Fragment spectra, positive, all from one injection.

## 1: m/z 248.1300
178.087	999 [C10H12NO2+ loss of C4H6O]
150.092	712 [C9H12NO+ loss of C5H6O2]
160.075	346 [C10H10NO+ loss of C4H8O2]
160.112	129 [C11H14N+ loss of C3H4O3]
176.111	116
136.077	114
107.086	107 [C8H11+]
122.100	81
202.157	69
91.054	68 [C7H7+]
105.068	65
204.109	64
185.141	62
220.165	62
147.115	55
133.103	54
161.077	54
160.120	53
206.156	52
146.098	52 [C10H12N+]
148.113	50 [C10H14N+]
121.101	50 [C9H13+]
133.071	50
117.058	46
119.084	46 [C9H11+]
162.086	46
132.078	45
167.047	45
143.086	43 [C11H11+]
179.085	42
122.062	39
174.088	39
91.059	38
161.086	38
162.103	38
219.125	38
Annotation: Best ion formula, uncertain: C14H18NO3+. Estimated probability 0.64. Eluted at 302 s.

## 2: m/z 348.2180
140.144	999 [C9H18N+]
141.149	265
140.153	215
193.085	185 [C11H13O3+]
114.092	151 [C6H12NO+]
307.155	143
121.101	142 [C9H13+]
147.082	142
149.060	141 [C9H9O2+]
112.114	115
331.188	110 [C20H27O4+ loss of NH3]
149.102	104
133.070	103
198.121	100
159.119	98
129.069	97 [C10H9+]
184.097	94 [C9H14NO3+]
270.150	92 [C17H20NO2+ loss of C3H10O2]
261.057	91
184.135	90
141.155	88
154.093	87
267.086	87
163.075	85 [C10H11O2+]
284.209	82
105.066	81
135.084	79
205.086	79 [C12H13O3+]
131.090	75
288.154	74
289.137	73
122.104	72
222.092	72
287.177	70
308.156	69
249.218	68
Annotation: Best ion formula, uncertain: C20H30NO4+. Estimated probability 0.58. Eluted at 319 s.

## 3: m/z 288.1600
258.150	999 [C16H20NO2+ loss of CH2O]
230.118	959 [C14H16NO2+ loss of C3H6O]
125.070	216
207.153	194
203.115	136
185.099	126
147.087	124
129.068	114
190.122	107 [C12H16NO+ loss of C5H6O2]
202.128	103
159.122	98
270.184	98
146.106	94
157.109	94
131.089	93
259.153	88
272.161	83
228.137	79 [C15H18NO+ loss of C2H4O2]
159.113	79
203.101	73
112.051	69
184.114	67 [C13H14N+]
106.065	65 [C7H8N+]
189.090	65 [C12H13O2+ loss of C5H9NO]
119.088	62
187.110	62
117.071	61 [C9H9+]
159.086	61
274.058	60
203.071	59 [C12H11O3+ loss of C5H11N]
213.086	59
199.114	58
242.188	53
93.067	52
172.128	51
201.134	51
Annotation: Best ion formula, uncertain: C17H22NO3+. Estimated probability 0.69. Eluted at 325 s.
Chance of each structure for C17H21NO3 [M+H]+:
  galanthamine, COc1ccc2c3c1OC1CC(O)C=CC31CCN(C)C2: 0.10
  not listed: 0.90

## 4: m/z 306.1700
124.075	999 [C7H10NO+]
96.081	616 [C6H10N+]
131.088	270
142.087	210 [C7H12NO2+]
93.070	150 [C7H9+]
124.113	117 [C8H14N+]
144.050	115
149.100	96
279.166	93
107.089	84
108.084	83
97.069	77
161.098	68
132.095	66
94.065	61 [C6H8N+]
155.083	61
138.100	59
147.119	59
232.100	55
120.078	54
132.085	53
91.050	53
157.094	48
125.077	46
265.147	46
248.003	43
279.157	43 [C16H23O4+ loss of HCN]
121.100	42 [C9H13+]
249.117	42
264.191	42
224.153	42
175.076	42 [C11H11O2+]
81.071	41 [C6H9+]
82.067	41
115.056	41 [C9H7+]
179.084	41
Annotation: Likely formula C17H23NO4 ([M+H]+, ion C17H24NO4+). Estimated probability 0.73. Eluted at 326 s.
Chance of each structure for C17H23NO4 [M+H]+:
  Atropine oxide, C[N+]1([O-])C2CCC1CC(OC(=O)C(CO)c1ccccc1)C2: 0.07
  COCC1(C(=O)O)CCCN(C(=O)CCc2ccccc2)C1: 0.05
  not listed: 0.88

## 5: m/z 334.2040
172.134	999 [C9H18NO2+]
145.100	198 [C11H13+]
163.111	193 [C11H15O+]
114.093	164 [C6H12NO+]
170.118	136 [C9H16NO2+]
95.049	132 [C6H7O+]
93.069	94 [C7H9+]
121.101	91 [C9H13+]
154.123	83 [C9H16NO+]
121.068	83
222.128	71 [C16H16N+]
131.088	67
117.071	65 [C9H9+]
91.057	61
125.079	54
95.056	51
152.110	49
173.143	48
107.083	45
109.067	45
149.094	43
277.143	40 [C16H21O4+ loss of C3H7N]
135.082	38
177.105	37
293.189	35
98.095	35
230.158	34
146.105	32
196.167	31
229.133	31
Annotation: Best ion formula, uncertain: C19H28NO4+. Estimated probability 0.58. Eluted at 337 s.

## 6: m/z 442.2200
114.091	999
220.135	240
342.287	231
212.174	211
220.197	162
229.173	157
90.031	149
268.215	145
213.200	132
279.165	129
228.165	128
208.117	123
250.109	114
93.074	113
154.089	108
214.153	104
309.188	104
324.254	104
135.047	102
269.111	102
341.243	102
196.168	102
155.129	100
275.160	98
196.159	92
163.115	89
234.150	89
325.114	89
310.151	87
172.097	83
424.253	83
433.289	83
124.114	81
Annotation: Tentatively c1ccc(-c2nn3c(c2-c2ccnc4cc(OCCN5CCOCC5)ccc24)CCC3)nc1 (C26H27N5O2, [M+H]+). Eluted at 350 s.

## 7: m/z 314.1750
150.090	999 [C9H12NO+]
135.102	390 [C6H15O3+]
296.202	315
93.076	280
240.138	198 [C16H18NO+ loss of C3H6O2]
131.085	187 [C10H11+]
252.178	172
278.193	167
204.139	166 [C13H18NO+]
93.069	127 [C7H9+]
174.085	126
148.114	124
121.104	104
121.096	104
151.094	97
174.102	96
216.142	89
228.140	87 [C15H18NO+ loss of C4H6O2]
162.096	84
212.142	76 [C15H18N+]
93.064	75
81.070	74 [C6H9+]
197.115	73
116.059	69
161.097	66 [C11H13O+]
176.106	66 [C11H14NO+]
182.102	62
136.110	61
204.102	61 [C12H14NO2+]
152.084	59
147.117	56 [C11H15+]
297.212	56
91.054	55 [C7H7+]
91.060	54
239.143	54 [C17H19O+ loss of C2H5NO2]
238.161	54 [C17H20N+ loss of C2H4O3]
Annotation: Best ion formula, uncertain: C19H24NO3+. Estimated probability 0.69. Eluted at 357 s.

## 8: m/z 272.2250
100.076	999 [C5H10NO+]
254.247	43
101.077	33
254.263	30
Annotation: Likely formula C15H29NO3 ([M+H]+, ion C15H30NO3+). Estimated probability 0.87. Eluted at 432 s.

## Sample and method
Source given for the study: cover crops
Preparation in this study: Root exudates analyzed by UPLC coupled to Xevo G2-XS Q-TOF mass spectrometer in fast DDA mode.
Material: root exudate
Data set: CoverCrop RootExudates LCMS/MS DDA
Tags: cover crops
